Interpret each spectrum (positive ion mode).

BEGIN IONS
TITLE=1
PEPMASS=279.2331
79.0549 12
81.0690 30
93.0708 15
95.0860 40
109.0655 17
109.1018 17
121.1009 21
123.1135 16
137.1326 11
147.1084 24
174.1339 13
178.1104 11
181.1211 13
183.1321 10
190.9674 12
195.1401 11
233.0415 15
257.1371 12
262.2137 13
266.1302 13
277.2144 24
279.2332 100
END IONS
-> Likely formula C18H30O2 ([M+H]+, ion C18H31O2+). RT 588 s.

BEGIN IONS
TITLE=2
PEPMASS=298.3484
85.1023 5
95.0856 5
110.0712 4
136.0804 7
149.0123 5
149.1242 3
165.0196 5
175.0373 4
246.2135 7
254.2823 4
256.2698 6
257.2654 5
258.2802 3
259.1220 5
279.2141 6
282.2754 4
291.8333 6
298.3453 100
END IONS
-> Best ion formula, uncertain: C20H44N+. A better scan would help confirm this. RT 588 s.

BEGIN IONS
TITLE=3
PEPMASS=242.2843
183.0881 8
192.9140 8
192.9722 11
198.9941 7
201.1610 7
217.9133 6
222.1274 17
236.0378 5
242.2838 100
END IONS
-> Best ion formula, uncertain: C16H36N+. RT 589 s.

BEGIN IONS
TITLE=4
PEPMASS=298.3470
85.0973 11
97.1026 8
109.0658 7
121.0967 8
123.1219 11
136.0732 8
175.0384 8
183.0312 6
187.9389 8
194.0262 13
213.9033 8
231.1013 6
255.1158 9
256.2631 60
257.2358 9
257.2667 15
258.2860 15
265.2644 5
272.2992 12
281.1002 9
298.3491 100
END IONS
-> Best ion formula, uncertain: C20H44N+. A better scan would help confirm this. Some main peaks are unassigned, so the spectrum may be mixed. RT 590 s.

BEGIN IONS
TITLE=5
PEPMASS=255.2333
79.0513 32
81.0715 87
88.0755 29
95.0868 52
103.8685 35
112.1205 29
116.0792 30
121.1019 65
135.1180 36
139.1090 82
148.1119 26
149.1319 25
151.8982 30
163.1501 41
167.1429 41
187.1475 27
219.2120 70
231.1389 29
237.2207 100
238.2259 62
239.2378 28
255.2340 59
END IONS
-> Precursor loses 2 H2O to 219.2120. Fragments: 237.2207 C16H29O+, 219.2120 C16H27+, 121.1019 C9H13+, 95.0868 C7H11+. Best ion formula, uncertain: C16H31O2+. RT 597 s.

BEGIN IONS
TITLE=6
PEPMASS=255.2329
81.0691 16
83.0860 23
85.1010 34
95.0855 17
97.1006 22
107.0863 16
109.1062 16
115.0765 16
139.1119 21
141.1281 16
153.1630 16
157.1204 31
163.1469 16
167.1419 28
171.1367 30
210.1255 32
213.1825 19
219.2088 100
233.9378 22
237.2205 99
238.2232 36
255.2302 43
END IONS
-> Precursor loses H2O to 237.2205. Assigned ions: 237.2205 C16H29O+, 219.2088 C16H27+. A weak lead: FA 16:1, C16H30O2, [M+H]+. Confidence 0.50. RT 598 s.

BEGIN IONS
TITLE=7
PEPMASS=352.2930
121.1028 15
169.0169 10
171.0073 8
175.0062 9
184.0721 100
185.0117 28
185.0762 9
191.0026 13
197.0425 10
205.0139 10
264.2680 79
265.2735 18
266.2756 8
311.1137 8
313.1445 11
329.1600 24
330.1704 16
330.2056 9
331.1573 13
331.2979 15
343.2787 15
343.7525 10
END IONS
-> No confident match or formula. RT 598 s.

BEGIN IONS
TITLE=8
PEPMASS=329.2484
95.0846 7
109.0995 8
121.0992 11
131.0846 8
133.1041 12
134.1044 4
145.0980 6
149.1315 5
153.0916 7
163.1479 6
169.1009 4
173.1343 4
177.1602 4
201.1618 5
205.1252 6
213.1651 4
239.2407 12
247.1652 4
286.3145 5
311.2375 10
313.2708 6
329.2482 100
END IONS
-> Precursor loses H2O to 311.2375. Main product ions: 311.2375 C22H31O+, 131.0846 C10H11+, 95.0846 C7H11+. The ion is C22H33O2+. RT 601 s.

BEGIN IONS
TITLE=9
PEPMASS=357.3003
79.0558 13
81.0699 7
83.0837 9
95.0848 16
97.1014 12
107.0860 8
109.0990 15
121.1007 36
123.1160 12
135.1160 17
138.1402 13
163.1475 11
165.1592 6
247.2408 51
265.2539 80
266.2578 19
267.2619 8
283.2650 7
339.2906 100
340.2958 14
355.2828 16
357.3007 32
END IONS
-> Precursor loses H2O to 339.2906. Peaks explained: 339.2906 C21H39O3+, 265.2539 C18H33O+, 247.2408 C18H31+. Likely the lipid MG 18:1 (C21H40O4, [M+H]+). Confidence 0.90. RT 608 s.

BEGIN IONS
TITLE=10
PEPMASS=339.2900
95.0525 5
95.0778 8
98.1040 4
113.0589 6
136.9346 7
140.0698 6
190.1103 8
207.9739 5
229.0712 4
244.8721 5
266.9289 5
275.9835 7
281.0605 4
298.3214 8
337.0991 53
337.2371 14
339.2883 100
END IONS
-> The ion is C21H39O3+. A better scan would help confirm this. RT 608 s.

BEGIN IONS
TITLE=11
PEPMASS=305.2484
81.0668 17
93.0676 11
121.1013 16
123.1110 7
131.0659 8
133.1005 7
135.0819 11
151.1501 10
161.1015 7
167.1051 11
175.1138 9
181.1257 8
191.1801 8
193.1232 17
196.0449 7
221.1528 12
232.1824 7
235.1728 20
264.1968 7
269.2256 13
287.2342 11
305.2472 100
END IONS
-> Precursor loses 2 H2O to 269.2256. The ion is C20H33O2+. RT 610 s.

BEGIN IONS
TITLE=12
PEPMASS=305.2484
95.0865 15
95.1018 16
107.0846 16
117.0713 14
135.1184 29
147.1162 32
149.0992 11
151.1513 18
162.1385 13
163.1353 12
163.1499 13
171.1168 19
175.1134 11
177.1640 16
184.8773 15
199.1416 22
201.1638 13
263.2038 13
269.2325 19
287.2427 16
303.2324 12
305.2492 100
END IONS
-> Assigned ions: 177.1640 C13H21+, 147.1162 C11H15+, 107.0846 C8H11+, 95.0865 C7H11+. The ion is C20H33O2+. Some main peaks are unassigned, so the spectrum may be mixed. RT 611 s.

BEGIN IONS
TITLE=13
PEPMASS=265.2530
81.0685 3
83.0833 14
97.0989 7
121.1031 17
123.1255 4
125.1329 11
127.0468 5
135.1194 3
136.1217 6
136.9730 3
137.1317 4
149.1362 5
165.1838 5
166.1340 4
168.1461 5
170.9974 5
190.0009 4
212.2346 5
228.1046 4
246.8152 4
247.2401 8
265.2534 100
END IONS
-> Fragments: 247.2401 C18H31+, 137.1317 C10H17+, 125.1329 C9H17+, 81.0685 C6H9+. The ion is C18H33O+. Possibly formed in the source. RT 616 s.

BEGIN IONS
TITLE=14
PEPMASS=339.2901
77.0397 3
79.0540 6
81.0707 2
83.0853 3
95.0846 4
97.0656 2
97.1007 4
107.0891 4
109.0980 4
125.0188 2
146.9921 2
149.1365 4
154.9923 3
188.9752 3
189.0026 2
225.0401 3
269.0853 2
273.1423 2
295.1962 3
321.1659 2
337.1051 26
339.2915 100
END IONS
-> Fragments: 97.1007 C7H13+, 95.0846 C7H11+, 79.0540 C6H7+. Best ion formula, uncertain: C21H39O3+. RT 616 s.

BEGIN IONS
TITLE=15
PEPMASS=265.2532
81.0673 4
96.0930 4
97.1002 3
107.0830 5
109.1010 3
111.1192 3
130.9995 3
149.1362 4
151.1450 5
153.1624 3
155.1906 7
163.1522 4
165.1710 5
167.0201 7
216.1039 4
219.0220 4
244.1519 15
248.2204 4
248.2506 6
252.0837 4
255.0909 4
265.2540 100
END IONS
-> The ion is C18H33O+. A better scan would help confirm this. RT 617 s.

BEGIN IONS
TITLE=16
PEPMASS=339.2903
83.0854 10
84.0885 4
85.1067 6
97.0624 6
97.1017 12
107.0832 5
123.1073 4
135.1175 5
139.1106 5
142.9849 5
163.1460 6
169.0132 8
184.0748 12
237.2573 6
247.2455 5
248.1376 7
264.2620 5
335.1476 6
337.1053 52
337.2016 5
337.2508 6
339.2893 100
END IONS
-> The ion is C21H39O3+. A better scan would help confirm this. RT 618 s.

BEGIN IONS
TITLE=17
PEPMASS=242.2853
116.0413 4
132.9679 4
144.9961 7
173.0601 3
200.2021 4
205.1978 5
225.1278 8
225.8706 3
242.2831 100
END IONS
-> Best ion formula, uncertain: C16H36N+. RT 623 s.

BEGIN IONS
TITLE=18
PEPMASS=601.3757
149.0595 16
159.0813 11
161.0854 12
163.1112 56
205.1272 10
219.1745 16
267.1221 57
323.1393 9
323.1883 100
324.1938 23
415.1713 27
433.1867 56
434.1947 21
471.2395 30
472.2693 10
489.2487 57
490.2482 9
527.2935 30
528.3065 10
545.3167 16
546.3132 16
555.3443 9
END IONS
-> Main product ions: 489.2487 C27H37O8+, 267.1221 C14H19O5+. Best ion formula, uncertain: C35H53O8+. Confidence 0.55. RT 623 s.
Structure candidates for C35H52O8 [M+H]+, most likely first: CC(C)(C)c1cc(CCC(=O)OCC(CO)(CO)COC(=O)CCc2cc(C(C)(C)C)c(O)c(C(C)(C)C)c2)ccc1O (in silico) 13% | other 87%

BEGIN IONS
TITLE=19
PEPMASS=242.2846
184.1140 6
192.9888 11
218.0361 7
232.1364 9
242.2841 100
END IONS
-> The ion is C16H36N+. RT 624 s.

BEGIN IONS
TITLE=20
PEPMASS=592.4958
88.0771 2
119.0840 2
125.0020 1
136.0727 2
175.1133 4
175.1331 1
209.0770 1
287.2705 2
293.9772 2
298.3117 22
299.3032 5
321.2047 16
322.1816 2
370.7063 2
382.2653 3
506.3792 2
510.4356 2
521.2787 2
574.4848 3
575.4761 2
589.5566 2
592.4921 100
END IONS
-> Precursor loses H2O to 574.4848. RT 625 s.

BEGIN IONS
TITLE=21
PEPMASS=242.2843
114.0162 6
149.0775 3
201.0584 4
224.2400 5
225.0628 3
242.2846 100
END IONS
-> The ion is C16H36N+. RT 625 s.

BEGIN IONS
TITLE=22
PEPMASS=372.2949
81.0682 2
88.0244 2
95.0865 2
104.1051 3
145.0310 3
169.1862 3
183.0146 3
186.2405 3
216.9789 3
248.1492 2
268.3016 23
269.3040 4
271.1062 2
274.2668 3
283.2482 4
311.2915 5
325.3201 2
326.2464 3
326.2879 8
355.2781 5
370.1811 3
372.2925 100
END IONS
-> Precursor loses CH2O2 to 326.2879. By mass alone: 95.0865 C7H11+. Formula candidates: C21H42NO2S+ 0.45. RT 626 s.

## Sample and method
Source: Mus musculus
Mass spectrometer: Bruker impact HD (Q-TOF)
Material: fetal liver
Time: embryonic day 17.5
Study: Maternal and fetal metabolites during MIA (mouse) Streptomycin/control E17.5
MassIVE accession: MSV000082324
